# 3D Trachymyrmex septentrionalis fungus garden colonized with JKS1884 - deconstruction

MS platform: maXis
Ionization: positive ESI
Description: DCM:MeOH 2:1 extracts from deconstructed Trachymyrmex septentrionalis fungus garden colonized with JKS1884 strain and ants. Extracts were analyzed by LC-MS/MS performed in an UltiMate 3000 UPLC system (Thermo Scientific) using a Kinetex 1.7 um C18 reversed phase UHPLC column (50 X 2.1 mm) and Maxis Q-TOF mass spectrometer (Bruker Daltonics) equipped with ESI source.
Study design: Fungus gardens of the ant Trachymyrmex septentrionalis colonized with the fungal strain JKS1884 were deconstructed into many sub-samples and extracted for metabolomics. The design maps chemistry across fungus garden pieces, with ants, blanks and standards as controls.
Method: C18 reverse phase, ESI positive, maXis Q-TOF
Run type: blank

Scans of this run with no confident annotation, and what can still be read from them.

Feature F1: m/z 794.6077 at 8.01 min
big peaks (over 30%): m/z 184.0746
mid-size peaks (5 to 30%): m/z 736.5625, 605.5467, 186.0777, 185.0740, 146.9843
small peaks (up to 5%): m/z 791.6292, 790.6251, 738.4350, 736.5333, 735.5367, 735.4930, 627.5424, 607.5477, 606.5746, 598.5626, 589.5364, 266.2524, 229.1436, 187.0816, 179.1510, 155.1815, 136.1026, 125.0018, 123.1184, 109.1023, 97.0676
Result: Probably PC O-38:5, C46H84NO7P, as [M+H]+. Estimated probability 0.78.
Assigned peaks: m/z 146.9843 C4H4O4P+; m/z 184.0746 C5H15NO4P+; m/z 736.5625 C43H79NO6P+

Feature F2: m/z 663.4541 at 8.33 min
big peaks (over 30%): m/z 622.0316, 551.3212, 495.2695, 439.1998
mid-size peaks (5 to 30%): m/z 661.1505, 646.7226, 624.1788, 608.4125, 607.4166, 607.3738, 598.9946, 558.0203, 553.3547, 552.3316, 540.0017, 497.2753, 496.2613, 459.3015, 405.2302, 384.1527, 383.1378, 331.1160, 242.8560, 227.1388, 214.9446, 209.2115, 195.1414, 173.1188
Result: The ion is C42H64O4P+.

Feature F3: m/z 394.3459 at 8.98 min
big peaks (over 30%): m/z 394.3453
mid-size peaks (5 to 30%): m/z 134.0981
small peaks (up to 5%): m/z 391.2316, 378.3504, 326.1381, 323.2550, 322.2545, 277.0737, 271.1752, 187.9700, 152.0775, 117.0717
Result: The ion is C28H44N+. A better scan would help confirm this.

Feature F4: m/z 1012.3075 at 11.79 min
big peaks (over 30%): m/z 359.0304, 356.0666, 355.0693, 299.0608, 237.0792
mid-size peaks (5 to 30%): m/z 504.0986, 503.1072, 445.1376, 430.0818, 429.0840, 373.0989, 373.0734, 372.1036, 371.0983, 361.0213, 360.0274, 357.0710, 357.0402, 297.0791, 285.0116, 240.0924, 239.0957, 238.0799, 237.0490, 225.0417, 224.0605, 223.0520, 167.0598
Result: Reads as siloxane background ion. Estimated probability 0.95.

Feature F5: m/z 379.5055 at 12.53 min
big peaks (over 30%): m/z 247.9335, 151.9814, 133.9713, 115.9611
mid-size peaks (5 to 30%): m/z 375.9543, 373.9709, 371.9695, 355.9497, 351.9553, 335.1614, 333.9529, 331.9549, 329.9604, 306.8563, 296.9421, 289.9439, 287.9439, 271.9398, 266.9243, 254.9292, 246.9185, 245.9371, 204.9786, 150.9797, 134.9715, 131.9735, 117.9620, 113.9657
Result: Reads as inorganic or metal-containing ion. Estimated probability 0.65.
